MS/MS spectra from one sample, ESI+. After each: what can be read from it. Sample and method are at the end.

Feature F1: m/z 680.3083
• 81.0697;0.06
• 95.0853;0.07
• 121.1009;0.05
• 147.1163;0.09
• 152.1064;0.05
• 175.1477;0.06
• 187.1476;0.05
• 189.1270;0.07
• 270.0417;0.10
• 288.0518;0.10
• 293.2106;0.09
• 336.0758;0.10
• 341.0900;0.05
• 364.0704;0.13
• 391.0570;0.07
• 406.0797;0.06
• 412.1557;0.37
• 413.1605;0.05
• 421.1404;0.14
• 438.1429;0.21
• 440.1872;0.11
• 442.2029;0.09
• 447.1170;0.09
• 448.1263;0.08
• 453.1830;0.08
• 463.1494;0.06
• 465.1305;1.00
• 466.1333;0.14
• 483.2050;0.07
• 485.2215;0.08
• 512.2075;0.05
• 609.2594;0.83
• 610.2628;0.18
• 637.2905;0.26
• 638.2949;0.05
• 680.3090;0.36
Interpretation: By mass alone: 147.1163 C11H15+, 121.1009 C9H13+, 95.0853 C7H11+, 81.0697 C6H9+. Formula: undetermined. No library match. RT = 9.0 min

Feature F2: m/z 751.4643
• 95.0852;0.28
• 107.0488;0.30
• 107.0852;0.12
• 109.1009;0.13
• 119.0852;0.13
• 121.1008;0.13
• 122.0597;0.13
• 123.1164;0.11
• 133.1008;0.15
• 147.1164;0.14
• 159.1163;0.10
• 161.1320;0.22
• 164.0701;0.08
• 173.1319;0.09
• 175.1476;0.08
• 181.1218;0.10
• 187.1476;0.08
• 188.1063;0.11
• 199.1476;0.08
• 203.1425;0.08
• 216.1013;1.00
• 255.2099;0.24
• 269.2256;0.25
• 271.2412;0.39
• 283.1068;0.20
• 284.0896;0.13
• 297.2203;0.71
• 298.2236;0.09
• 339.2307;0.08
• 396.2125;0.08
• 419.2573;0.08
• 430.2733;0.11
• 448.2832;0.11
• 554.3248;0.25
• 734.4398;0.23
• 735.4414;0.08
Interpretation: Precursor loses NH3 to 734.4398. By mass alone: 173.1319 C13H17+, 161.1320 C12H17+, 159.1163 C12H15+, 147.1164 C11H15+, 133.1008 C10H13+, 123.1164 C9H15+, 122.0597 C7H8NO+, 121.1008 C9H13+, 119.0852 C9H11+, 109.1009 C8H13+, 107.0852 C8H11+, 107.0488 C7H7O+, 95.0852 C7H11+. Candidate ion formulas, none certain: C45H64N2NaO6+ 0.13; C47H63N2O6+ 0.09. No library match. RT = 9.1 min

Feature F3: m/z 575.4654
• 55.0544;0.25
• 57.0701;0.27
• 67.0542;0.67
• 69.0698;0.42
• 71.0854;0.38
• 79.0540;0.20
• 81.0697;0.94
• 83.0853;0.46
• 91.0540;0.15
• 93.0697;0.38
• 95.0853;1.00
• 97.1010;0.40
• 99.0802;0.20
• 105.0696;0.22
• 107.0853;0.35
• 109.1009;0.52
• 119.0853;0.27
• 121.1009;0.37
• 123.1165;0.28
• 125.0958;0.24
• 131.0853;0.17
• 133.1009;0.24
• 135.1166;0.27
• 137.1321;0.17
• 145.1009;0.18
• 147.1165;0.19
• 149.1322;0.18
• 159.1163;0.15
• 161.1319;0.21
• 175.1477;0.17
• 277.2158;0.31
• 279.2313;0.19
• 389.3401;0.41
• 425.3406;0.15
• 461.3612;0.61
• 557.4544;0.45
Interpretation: Tentative composition C36H63O5+. RT = 9.1 min.
Peak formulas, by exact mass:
55.0544 C4H7+
57.0701 C4H9+
67.0542 C5H7+
69.0698 C5H9+
71.0854 C5H11+
79.0540 C6H7+
81.0697 C6H9+
83.0853 C6H11+
91.0540 C7H7+
93.0697 C7H9+
95.0853 C7H11+
97.1010 C7H13+
99.0802 C6H11O+
105.0696 C8H9+
107.0853 C8H11+
109.1009 C8H13+
119.0853 C9H11+
121.1009 C9H13+
123.1165 C9H15+
125.0958 C8H13O+
131.0853 C10H11+
133.1009 C10H13+
135.1166 C10H15+
137.1321 C10H17+
145.1009 C11H13+
147.1165 C11H15+
149.1322 C11H17+
159.1163 C12H15+
161.1319 C12H17+
175.1477 C13H19+
277.2158 C18H29O2+
279.2313 C18H31O2+
389.3401 C26H45O2+
461.3612 C29H49O4+
557.4544 C36H61O4+

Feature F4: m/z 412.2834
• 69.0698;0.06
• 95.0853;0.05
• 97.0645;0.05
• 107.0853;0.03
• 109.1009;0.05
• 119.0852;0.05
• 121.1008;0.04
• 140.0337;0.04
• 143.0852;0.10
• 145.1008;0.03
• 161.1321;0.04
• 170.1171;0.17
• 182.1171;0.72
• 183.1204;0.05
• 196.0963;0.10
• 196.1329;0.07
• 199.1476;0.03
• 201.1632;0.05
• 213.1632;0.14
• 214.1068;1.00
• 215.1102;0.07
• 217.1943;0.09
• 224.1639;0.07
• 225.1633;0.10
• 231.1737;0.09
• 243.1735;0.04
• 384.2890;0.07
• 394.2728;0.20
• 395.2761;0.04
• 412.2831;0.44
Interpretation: Ion formula C26H38NO3+; adduct and structure open. RT = 9.1 min.
Peak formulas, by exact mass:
69.0698 C5H9+
95.0853 C7H11+
97.0645 C6H9O+
109.1009 C8H13+
119.0852 C9H11+
143.0852 C11H11+
170.1171 C9H16NO2+
182.1171 C10H16NO2+
196.0963 C10H14NO3+
196.1329 C11H18NO2+
201.1632 C15H21+
213.1632 C16H21+
217.1943 C16H25+
224.1639 C13H22NO2+
225.1633 C17H21+
231.1737 C16H23O+
384.2890 C25H38NO2+
394.2728 C26H36NO2+
412.2831 C26H38NO3+ precursor

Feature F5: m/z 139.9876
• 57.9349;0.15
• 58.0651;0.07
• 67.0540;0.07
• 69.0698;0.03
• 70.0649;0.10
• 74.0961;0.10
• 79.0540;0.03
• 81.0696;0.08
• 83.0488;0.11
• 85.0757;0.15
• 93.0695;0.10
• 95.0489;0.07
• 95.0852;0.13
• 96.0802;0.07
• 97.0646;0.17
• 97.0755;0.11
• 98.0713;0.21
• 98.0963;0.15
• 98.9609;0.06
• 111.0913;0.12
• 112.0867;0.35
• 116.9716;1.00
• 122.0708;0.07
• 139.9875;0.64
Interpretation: Formula: undetermined. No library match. RT = 9.1 min

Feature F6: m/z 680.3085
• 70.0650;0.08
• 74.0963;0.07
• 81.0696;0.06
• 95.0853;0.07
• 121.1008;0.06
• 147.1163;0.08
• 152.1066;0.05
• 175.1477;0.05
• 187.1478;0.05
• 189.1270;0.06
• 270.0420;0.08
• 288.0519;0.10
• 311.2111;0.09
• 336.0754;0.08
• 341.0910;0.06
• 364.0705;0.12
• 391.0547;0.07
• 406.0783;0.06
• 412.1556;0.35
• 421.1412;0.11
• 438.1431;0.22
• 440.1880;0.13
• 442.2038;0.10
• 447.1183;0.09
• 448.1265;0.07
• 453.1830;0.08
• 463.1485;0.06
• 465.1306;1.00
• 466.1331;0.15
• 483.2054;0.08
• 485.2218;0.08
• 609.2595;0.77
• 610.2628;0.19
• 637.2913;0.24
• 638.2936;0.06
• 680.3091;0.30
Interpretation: By mass alone: 147.1163 C11H15+, 121.1008 C9H13+, 95.0853 C7H11+, 81.0696 C6H9+, 74.0963 C4H12N+, 70.0650 C4H8N+. Formula: undetermined. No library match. RT = 9.2 min

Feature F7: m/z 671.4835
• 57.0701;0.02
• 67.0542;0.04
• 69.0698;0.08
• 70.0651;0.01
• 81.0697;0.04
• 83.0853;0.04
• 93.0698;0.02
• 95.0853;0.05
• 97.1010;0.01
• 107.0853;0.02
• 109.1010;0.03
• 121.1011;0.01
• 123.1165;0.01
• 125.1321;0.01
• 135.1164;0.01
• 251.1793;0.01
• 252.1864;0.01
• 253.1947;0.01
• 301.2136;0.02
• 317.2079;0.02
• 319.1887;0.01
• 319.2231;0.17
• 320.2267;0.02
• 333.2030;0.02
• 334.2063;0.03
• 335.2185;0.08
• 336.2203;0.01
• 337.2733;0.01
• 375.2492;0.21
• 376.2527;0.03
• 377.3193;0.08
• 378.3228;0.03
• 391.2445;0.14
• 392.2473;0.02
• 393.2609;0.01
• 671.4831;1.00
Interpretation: Tentative composition C39H68NaO7+. RT = 9.2 min.
Peak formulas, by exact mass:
57.0701 C4H9+
67.0542 C5H7+
69.0698 C5H9+
81.0697 C6H9+
83.0853 C6H11+
93.0698 C7H9+
95.0853 C7H11+
97.1010 C7H13+
107.0853 C8H11+
109.1010 C8H13+
121.1011 C9H13+
123.1165 C9H15+
125.1321 C9H17+
135.1164 C10H15+
251.1793 C19H23+
253.1947 C19H25+
301.2136 C18H30NaO2+
317.2079 C18H30NaO3+
319.1887 C19H27O4+
319.2231 C18H32NaO3+
333.2030 C18H30NaO4+
335.2185 C18H32NaO4+
337.2733 C21H37O3+
375.2492 C21H36NaO4+
391.2445 C21H36NaO5+
393.2609 C21H38NaO5+
671.4831 C39H68NaO7+ precursor

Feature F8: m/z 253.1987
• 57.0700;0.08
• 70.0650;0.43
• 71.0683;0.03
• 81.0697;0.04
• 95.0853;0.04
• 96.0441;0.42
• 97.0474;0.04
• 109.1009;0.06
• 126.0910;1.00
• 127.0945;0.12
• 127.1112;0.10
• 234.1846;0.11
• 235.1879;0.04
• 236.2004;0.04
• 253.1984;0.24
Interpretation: Ion formula C15H26NO2+; adduct and structure open. The selected precursor is its M+1 isotope peak. RT = 9.3 min

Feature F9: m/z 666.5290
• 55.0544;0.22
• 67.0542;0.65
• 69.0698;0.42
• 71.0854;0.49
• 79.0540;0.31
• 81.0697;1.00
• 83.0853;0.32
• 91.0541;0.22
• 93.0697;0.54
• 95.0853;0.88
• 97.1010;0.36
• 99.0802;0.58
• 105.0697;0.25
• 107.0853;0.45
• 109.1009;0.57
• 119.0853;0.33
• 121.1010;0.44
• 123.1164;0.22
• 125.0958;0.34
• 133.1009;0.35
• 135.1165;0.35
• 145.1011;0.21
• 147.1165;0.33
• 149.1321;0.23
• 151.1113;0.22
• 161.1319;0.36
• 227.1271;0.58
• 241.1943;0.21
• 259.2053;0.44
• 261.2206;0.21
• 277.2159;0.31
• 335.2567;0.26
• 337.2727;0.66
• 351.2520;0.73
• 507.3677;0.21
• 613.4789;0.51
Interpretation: Tentative composition C39H72NO7+. RT = 9.3 min.
Peak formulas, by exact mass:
55.0544 C4H7+
67.0542 C5H7+
69.0698 C5H9+
71.0854 C5H11+
79.0540 C6H7+
81.0697 C6H9+
83.0853 C6H11+
91.0541 C7H7+
93.0697 C7H9+
95.0853 C7H11+
97.1010 C7H13+
99.0802 C6H11O+
105.0697 C8H9+
107.0853 C8H11+
109.1009 C8H13+
119.0853 C9H11+
121.1010 C9H13+
123.1164 C9H15+
125.0958 C8H13O+
133.1009 C10H13+
135.1165 C10H15+
145.1011 C11H13+
147.1165 C11H15+
149.1321 C11H17+
151.1113 C10H15O+
161.1319 C12H17+
227.1271 C12H19O4+
241.1943 C18H25+
259.2053 C18H27O+
261.2206 C18H29O+
277.2159 C18H29O2+
335.2567 C21H35O3+
337.2727 C21H37O3+
351.2520 C21H35O4+
507.3677 C30H51O6+

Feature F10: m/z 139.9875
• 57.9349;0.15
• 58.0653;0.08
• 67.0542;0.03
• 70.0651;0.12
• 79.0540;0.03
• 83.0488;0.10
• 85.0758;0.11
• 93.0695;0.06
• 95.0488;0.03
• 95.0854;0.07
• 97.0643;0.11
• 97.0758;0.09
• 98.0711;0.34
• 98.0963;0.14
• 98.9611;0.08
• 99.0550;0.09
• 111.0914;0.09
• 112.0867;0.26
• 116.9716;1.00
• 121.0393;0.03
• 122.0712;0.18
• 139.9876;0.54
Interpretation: Formula: undetermined. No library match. RT = 9.3 min

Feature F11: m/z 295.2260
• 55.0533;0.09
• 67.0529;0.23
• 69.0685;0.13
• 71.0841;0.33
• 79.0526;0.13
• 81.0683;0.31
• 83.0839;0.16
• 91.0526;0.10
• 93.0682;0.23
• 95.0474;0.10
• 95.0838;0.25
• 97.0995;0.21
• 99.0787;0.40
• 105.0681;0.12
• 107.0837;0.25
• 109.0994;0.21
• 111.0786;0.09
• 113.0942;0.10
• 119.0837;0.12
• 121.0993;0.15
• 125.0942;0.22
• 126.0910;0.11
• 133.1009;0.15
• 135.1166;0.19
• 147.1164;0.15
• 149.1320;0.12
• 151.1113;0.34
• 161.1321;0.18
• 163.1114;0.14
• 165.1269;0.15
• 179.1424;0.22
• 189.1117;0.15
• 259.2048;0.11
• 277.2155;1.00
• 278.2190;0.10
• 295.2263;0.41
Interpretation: Ion formula C18H31O3+; adduct and structure open. A better scan would help confirm this. RT = 9.4 min

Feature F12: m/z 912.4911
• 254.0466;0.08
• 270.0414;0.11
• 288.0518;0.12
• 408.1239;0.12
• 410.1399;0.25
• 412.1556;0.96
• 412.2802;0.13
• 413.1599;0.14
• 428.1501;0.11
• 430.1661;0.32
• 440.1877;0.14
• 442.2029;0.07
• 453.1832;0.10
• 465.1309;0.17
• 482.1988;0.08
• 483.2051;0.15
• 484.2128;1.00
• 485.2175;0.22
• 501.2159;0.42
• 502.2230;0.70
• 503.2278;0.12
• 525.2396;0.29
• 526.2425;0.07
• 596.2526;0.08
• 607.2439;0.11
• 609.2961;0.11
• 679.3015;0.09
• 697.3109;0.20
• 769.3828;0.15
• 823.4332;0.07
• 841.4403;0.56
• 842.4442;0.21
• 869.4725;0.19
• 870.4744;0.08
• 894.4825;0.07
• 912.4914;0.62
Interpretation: Formula: undetermined. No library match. RT = 9.4 min

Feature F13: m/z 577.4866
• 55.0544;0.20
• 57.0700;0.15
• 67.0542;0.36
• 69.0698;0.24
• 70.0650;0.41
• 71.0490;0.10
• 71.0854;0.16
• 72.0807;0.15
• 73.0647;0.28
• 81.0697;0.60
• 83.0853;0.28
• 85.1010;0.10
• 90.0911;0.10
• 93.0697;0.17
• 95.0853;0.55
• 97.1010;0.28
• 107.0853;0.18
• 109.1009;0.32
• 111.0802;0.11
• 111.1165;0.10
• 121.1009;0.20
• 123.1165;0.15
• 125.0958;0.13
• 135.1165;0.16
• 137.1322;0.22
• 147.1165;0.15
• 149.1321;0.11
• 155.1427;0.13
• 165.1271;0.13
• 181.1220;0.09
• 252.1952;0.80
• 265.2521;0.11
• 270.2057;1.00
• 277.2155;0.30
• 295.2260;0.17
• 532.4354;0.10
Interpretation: By mass alone: 165.1271 C11H17O+, 155.1427 C10H19O+, 149.1321 C11H17+, 147.1165 C11H15+, 137.1322 C10H17+, 135.1165 C10H15+, 125.0958 C8H13O+, 123.1165 C9H15+, 121.1009 C9H13+, 111.1165 C8H15+, 111.0802 C7H11O+, 109.1009 C8H13+, 107.0853 C8H11+, 97.1010 C7H13+, 95.0853 C7H11+, 93.0697 C7H9+, 90.0911 C4H12NO+, 85.1010 C6H13+, 83.0853 C6H11+, 81.0697 C6H9+, 73.0647 C4H9O+, 72.0807 C4H10N+, 71.0854 C5H11+, 71.0490 C4H7O+, 70.0650 C4H8N+, 69.0698 C5H9+, 67.0542 C5H7+, 57.0700 C4H9+, 55.0544 C4H7+. Formula: undetermined. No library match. RT = 9.4 min

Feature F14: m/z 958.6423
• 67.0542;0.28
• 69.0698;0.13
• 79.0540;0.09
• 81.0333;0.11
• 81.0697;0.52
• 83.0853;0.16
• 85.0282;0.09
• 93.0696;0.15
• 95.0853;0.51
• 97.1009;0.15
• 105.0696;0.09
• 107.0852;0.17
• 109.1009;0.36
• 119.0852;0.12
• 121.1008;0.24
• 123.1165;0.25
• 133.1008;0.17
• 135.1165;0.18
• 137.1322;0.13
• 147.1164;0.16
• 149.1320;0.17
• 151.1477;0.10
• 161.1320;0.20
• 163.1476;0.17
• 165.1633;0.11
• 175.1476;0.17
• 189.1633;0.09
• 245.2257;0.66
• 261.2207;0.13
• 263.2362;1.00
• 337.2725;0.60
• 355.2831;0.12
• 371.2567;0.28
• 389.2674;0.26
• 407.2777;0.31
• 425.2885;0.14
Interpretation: By mass alone: 165.1633 C12H21+, 163.1476 C12H19+, 161.1320 C12H17+, 151.1477 C11H19+, 149.1320 C11H17+, 147.1164 C11H15+, 137.1322 C10H17+, 135.1165 C10H15+, 133.1008 C10H13+, 123.1165 C9H15+, 121.1008 C9H13+, 119.0852 C9H11+, 109.1009 C8H13+, 107.0852 C8H11+, 105.0696 C8H9+, 97.1009 C7H13+, 95.0853 C7H11+, 93.0696 C7H9+, 85.0282 C4H5O2+, 83.0853 C6H11+, 81.0697 C6H9+, 81.0333 C5H5O+, 79.0540 C6H7+, 69.0698 C5H9+, 67.0542 C5H7+. Formula: undetermined. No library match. RT = 9.4 min

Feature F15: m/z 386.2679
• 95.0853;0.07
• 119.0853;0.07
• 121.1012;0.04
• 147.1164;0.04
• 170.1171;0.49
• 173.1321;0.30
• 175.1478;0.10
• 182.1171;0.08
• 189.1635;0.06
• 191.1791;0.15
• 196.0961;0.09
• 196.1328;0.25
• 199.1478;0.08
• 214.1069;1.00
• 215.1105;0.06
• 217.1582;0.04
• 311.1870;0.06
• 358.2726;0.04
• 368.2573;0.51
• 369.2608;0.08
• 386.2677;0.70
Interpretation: C24H36NO3+; most likely C24H35NO3 as [M+H]+. No structure assigned. RT = 9.4 min.
Peak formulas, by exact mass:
95.0853 C7H11+
119.0853 C9H11+
147.1164 C11H15+
170.1171 C9H16NO2+
173.1321 C13H17+
175.1478 C13H19+
182.1171 C10H16NO2+
189.1635 C14H21+
191.1791 C14H23+
196.0961 C10H14NO3+
196.1328 C11H18NO2+
199.1478 C15H19+
217.1582 C15H21O+
358.2726 C23H36NO2+
368.2573 C24H34NO2+
386.2677 C24H36NO3+ precursor

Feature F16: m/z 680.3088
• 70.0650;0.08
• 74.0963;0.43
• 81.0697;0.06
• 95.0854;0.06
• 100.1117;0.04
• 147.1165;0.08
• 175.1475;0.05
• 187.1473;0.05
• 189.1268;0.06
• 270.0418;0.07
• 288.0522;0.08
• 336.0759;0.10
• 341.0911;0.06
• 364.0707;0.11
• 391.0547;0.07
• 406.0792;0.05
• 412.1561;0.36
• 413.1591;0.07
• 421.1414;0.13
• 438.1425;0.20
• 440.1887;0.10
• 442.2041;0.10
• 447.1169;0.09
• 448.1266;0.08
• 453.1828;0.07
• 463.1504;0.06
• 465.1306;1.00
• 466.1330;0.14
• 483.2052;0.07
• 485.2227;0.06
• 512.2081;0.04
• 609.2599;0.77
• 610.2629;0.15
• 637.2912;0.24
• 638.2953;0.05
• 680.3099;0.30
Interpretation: By mass alone: 147.1165 C11H15+, 95.0854 C7H11+, 81.0697 C6H9+, 74.0963 C4H12N+, 70.0650 C4H8N+. Formula: undetermined. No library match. RT = 9.4 min

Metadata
Source given for the study: Alternaria
Instrument: Q Exactive
Run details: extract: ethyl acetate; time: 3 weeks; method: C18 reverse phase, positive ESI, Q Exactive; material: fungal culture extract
Project: Chemical and Genetic Fungal Diversity
